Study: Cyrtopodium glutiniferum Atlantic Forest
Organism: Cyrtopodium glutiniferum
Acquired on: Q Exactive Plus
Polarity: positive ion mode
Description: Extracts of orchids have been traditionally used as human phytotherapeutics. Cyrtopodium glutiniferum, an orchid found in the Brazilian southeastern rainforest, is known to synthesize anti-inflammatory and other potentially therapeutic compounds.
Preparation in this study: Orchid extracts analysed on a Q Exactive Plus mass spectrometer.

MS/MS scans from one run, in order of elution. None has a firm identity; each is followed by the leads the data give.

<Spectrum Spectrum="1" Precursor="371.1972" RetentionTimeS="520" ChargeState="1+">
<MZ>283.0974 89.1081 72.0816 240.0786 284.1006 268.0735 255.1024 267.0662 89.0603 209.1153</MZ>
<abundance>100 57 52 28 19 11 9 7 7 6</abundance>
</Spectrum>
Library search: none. Candidate ion formulas, none certain: C21H27N2O4+, score 0.76. Top candidate: [M+H]+ of C21H26N2O4. Assuming C21H27N2O4+: assigned ions: 283.0974 C17H15O4+, 255.1024 C16H15O3+, 89.1081 C4H13N2+, 72.0816 C4H10N+.

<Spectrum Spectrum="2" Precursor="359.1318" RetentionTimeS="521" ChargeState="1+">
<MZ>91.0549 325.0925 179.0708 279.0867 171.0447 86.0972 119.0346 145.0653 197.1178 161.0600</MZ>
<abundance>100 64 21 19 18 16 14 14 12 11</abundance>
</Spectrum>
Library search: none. Formula: undetermined. Low-mass fragments fit 145.0653 C10H9O+, 119.0346 C4H7O4+, 91.0549 C7H7+, 86.0972 C5H12N+.

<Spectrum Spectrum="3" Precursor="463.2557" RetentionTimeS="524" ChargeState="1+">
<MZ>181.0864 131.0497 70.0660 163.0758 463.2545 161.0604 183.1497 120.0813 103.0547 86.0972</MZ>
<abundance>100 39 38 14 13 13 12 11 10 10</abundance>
<ion>"C10H13O3+" "C9H7O+" "C4H8N+" "C10H11O2+" "C23H35N4O6+ (precursor)" "C10H9O2+" "C10H19N2O+" "C8H10N+" "C8H7+" "C5H12N+"</ion>
</Spectrum>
Tentative composition C23H35N4O6+.

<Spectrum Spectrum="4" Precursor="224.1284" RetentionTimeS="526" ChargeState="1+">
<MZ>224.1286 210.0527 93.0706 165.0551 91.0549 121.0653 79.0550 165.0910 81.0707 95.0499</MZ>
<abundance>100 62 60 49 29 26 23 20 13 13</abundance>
<ion>"C12H18NO3+ (precursor)" "" "C7H9+" "C9H9O3+ (loss of C3H9N)" "C7H7+" "C8H9O+" "C6H7+" "C10H13O2+ (loss of C2H5NO)" "C6H9+" "C6H7O+"</ion>
</Spectrum>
Tentative composition C12H18NO3+.

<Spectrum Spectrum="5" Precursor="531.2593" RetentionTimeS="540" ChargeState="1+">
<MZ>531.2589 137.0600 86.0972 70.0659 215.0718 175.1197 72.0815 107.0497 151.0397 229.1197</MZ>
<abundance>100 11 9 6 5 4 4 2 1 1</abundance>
<ion>"C25H40KN4O6+ (precursor)" "C8H9O2+" "C5H12N+" "C4H8N+" "C13H11O3+" "C6H15N4O2+" "C4H10N+" "C7H7O+" "" "C10H17N2O4+"</ion>
</Spectrum>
Likely formula C25H40N4O6 ([M+K]+, ion C25H40KN4O6+). Class: Polypeptides. Another ion of the same compound would help confirm this.

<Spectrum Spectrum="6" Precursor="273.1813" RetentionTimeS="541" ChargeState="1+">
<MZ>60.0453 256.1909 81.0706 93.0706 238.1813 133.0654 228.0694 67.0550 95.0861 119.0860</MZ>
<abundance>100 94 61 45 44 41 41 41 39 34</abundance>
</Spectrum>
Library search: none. Formula: undetermined. Low-mass fragments fit 119.0860 C9H11+, 95.0861 C7H11+, 93.0706 C7H9+, 81.0706 C6H9+, 67.0550 C5H7+.

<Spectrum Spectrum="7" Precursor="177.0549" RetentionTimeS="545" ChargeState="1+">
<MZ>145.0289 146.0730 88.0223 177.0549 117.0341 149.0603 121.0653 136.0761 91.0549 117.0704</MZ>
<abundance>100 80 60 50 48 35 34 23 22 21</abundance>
<ion>"C9H5O2+ (loss of CH4O)" "" "" "C10H9O3+ (precursor)" "C8H5O+ (loss of C2H4O2)" "C9H9O2+ (loss of CO)" "C8H9O+ (loss of C2O2)" "" "C7H7+ (loss of C3H2O3)" ""</ion>
</Spectrum>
Likely formula C10H8O3 ([M+H]+, ion C10H9O3+).

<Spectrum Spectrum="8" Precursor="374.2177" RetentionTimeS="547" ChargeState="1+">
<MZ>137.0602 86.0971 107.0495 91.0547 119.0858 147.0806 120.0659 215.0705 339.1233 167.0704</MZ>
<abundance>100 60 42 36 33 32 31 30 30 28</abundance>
<ion>"C8H9O2+" "C5H12N+" "C7H7O+" "C7H7+" "C9H11+" "C10H11O+" "C4H10NO3+" "" "" "C9H11O3+"</ion>
</Spectrum>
Tentative composition C18H32NO7+.

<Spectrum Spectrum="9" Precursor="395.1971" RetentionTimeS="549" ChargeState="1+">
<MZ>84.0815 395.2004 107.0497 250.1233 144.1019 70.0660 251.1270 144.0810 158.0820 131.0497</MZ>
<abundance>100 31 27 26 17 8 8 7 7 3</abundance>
<ion>"C5H10N+" "C23H27N2O4+ (precursor)" "C7H7O+" "C17H16NO+" "C7H14NO2+" "C4H8N+" "" "C10H10N+" "C7H12NO3+" ""</ion>
</Spectrum>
Tentative composition C23H27N2O4+.

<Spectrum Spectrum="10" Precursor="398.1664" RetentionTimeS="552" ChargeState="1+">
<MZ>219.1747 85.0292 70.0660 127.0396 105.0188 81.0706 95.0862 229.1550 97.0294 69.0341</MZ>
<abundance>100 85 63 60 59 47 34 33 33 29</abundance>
<ion>"" "C4H5O2+" "" "C6H7O3+" "C3H5O4+" "C6H9+" "C7H11+" "" "C5H5O2+" "C4H5O+"</ion>
</Spectrum>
Tentative composition C15H28NO11+. Another ion of the same compound would help confirm this.

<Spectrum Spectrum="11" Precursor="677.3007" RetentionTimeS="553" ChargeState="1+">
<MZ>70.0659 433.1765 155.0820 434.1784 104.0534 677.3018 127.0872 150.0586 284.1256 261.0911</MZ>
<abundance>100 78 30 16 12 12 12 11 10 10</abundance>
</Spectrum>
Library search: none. Formula: undetermined. Low-mass fragments fit 155.0820 C7H11N2O2+, 127.0872 C6H11N2O+, 70.0659 C4H8N+.

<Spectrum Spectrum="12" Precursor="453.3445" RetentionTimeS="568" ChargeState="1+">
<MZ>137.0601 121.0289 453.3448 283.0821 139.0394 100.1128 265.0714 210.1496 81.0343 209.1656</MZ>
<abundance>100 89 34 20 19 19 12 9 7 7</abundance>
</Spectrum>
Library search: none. Formula: undetermined. Low-mass fragments fit 139.0394 C7H7O3+, 100.1128 C6H14N+, 81.0343 C5H5O+.

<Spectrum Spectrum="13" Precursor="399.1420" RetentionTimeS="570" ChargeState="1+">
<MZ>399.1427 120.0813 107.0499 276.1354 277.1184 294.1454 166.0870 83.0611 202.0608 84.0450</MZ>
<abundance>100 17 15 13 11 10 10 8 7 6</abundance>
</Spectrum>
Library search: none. Candidate ion formulas, none certain: C18H19N6O5+, score 0.43. Low-mass fragments fit 120.0813 C8H10N+, 107.0499 C7H7O+, 84.0450 C4H6NO+, 83.0611 C4H7N2+.

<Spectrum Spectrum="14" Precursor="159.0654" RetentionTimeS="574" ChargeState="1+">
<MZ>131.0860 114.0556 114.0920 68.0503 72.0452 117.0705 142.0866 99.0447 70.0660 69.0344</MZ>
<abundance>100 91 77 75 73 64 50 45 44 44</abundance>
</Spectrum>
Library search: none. Formula: undetermined. Neutral losses: C2H4O2 to 99.0447. Low-mass fragments fit 114.0556 C5H8NO2+, 99.0447 C5H7O2+.

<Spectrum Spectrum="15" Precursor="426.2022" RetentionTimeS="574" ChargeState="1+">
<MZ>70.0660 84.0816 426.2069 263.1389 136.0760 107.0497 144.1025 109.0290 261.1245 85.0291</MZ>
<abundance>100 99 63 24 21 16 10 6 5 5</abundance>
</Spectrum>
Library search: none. Formula: undetermined. Low-mass fragments fit 144.1025 C7H14NO2+, 136.0760 C8H10NO+, 109.0290 C6H5O2+, 107.0497 C7H7O+, 85.0291 C4H5O2+, 84.0816 C5H10N+, 70.0660 C4H8N+.

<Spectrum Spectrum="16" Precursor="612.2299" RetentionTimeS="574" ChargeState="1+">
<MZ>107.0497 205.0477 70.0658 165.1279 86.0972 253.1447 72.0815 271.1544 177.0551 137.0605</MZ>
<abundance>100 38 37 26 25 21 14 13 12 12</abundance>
<ion>"C7H7O+" "" "" "C11H17O+" "" "C14H21O4+" "" "C14H23O5+" "C10H9O3+" "C8H9O2+"</ion>
</Spectrum>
Tentative composition C28H38NO14+.

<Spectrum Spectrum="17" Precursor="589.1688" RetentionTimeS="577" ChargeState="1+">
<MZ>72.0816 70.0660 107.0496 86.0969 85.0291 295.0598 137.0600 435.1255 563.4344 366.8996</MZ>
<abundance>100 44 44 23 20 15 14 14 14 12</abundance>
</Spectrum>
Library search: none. Formula: undetermined. Low-mass fragments fit 107.0496 C7H7O+, 86.0969 C5H12N+, 85.0291 C4H5O2+, 72.0816 C4H10N+, 70.0660 C4H8N+.

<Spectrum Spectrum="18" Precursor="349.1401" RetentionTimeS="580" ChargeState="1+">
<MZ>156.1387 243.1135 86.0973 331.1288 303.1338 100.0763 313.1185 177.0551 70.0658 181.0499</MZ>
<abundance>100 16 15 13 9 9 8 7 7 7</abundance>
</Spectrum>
Likely formula C17H20N2O6 ([M+H]+, ion C17H21N2O6+).

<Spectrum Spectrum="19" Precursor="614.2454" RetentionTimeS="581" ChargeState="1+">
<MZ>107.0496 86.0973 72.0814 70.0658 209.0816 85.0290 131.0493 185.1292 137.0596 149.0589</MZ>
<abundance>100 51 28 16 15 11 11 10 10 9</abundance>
<ion>"C7H7O+" "" "" "" "C11H13O4+" "C4H5O2+" "C9H7O+" "" "C8H9O2+" ""</ion>
</Spectrum>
Tentative composition C28H40NO14+.

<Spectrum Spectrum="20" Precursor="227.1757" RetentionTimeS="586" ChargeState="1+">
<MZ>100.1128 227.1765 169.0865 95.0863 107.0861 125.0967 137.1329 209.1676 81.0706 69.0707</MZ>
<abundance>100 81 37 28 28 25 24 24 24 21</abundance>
<ion>"C6H14N+" "C12H23N2O2+ (precursor)" "" "C7H11+" "C8H11+" "C8H13O+" "C10H17+ (loss of C2H6N2O2)" "" "C6H9+" "C5H9+"</ion>
</Spectrum>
Tentative composition C12H23N2O2+.

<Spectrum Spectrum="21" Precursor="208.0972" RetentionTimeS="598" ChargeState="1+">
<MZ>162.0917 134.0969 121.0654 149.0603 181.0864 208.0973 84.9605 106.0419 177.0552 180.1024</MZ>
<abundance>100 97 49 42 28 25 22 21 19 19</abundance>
<ion>"C10H12NO+ (loss of CH2O2)" "C9H12N+ (loss of C2H2O3)" "C8H9O+ (loss of C3H5NO2)" "C9H9O2+ (loss of C2H5NO)" "C10H13O3+ (loss of HCN)" "C11H14NO3+ (precursor)" "" "C7H6O+•" "C10H9O3+ (loss of CH5N)" "C10H14NO2+ (loss of CO)"</ion>
</Spectrum>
Likely formula C11H13NO3 ([M+H]+, ion C11H14NO3+).
Chance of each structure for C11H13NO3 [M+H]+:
- CC(C)C1C(=O)OCc2ccc(C=O)n21 (13%)
- not listed (87%)

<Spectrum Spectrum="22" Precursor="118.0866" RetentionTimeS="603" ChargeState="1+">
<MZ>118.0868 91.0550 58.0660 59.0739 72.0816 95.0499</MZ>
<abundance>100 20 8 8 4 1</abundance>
<ion>"C5H12NO2+ (precursor)" "" "C3H8N+ (loss of C2H4O2)" "" "C4H10N+ (loss of CH2O2)" ""</ion>
</Spectrum>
The ion is C5H12NO2+.

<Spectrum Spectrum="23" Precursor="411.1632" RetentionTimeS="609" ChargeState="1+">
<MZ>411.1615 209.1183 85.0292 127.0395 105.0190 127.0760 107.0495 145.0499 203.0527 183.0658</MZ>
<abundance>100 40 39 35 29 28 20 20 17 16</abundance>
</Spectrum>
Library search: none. Candidate ion formulas, none certain: C18H28NaO9+, score 0.32. Low-mass fragments fit 127.0760 C7H11O2+, 127.0395 C6H7O3+, 107.0495 C7H7O+, 105.0190 C3H5O4+, 85.0292 C4H5O2+.

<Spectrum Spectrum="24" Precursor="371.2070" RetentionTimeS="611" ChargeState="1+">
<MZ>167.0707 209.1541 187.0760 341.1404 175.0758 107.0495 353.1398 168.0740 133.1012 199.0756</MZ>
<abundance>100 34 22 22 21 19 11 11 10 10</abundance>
<ion>"C9H11O3+" "C13H21O2+" "C12H11O2+" "" "C11H11O2+" "C7H7O+" "" "" "C10H13+" "C13H11O2+"</ion>
</Spectrum>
Tentative composition C19H31O7+.

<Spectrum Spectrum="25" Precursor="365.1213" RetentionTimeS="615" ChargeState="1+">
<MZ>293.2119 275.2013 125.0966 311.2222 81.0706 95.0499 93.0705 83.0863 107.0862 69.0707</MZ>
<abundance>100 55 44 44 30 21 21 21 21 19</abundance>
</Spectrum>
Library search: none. Formula: undetermined. Low-mass fragments fit 125.0966 C8H13O+, 107.0862 C8H11+, 95.0499 C6H7O+, 93.0705 C7H9+, 83.0863 C6H11+, 81.0706 C6H9+, 69.0707 C5H9+.

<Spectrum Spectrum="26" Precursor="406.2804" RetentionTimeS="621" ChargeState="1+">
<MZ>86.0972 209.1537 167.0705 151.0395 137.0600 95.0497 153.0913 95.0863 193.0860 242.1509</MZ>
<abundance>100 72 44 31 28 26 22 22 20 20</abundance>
<ion>"C5H12N+" "" "C9H11O3+" "C8H7O3+" "C8H9O2+" "C6H7O+" "C9H13O2+" "C7H11+" "C11H13O3+" ""</ion>
</Spectrum>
Tentative composition C20H40NO7+.

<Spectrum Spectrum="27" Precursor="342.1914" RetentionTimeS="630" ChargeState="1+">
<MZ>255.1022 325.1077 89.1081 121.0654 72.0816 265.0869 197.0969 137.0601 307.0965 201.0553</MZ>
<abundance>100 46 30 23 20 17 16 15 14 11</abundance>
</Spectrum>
Tentative composition C17H28NO6+. A better scan would help confirm this. Much of the strong signal is not assigned to this ion.

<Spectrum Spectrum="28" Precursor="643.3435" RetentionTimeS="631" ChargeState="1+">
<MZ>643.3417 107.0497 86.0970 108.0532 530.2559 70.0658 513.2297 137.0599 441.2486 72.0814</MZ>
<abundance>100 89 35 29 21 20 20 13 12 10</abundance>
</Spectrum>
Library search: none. Formula: undetermined. Low-mass fragments fit 107.0497 C7H7O+, 86.0970 C5H12N+, 72.0814 C4H10N+, 70.0658 C4H8N+.

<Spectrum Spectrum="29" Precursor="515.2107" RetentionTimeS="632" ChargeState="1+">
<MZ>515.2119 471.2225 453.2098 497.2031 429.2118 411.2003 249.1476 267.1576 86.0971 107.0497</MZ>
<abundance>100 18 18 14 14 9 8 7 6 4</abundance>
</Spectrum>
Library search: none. Formula: undetermined. Neutral losses: CO2 to 471.2225, C3H2O3 to 429.2118. Low-mass fragments fit 107.0497 C7H7O+, 86.0971 C5H12N+.

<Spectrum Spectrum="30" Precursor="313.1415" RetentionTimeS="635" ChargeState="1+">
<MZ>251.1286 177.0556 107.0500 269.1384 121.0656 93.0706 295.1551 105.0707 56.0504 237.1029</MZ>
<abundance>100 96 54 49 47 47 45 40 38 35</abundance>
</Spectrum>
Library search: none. Formula: undetermined. Low-mass fragments fit 121.0656 C8H9O+, 107.0500 C7H7O+, 105.0707 C8H9+, 93.0706 C7H9+.
